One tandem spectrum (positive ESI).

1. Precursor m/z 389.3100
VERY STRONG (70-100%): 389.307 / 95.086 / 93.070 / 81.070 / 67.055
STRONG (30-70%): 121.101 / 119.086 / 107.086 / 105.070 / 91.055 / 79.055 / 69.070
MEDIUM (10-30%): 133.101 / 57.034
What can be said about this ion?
Fragments with one fitting formula: 133.101 C10H13+, 121.101 C9H13+, 119.086 C9H11+, 107.086 C8H11+, 105.070 C8H9+, 95.086 C7H11+, 93.070 C7H9+, 91.055 C7H7+, 81.070 C6H9+, 79.055 C6H7+, 69.070 C5H9+, 67.055 C5H7+, 57.034 C3H5O+. Possible markers: 91.055 (benzyl or tropylium). Candidate ion formulas, none certain: C22H45O3S+ (score 0.09, explains 91%). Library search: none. RT = 382 s

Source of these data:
Organism: Mus musculus
Mass spectrometer: Q Exactive
Run details: method: reverse phase C18, positive ESI, Q Exactive; extract: methanol-water (1:1); material: duodenum
Data set: ABX 3D Mouse Plates 1-16
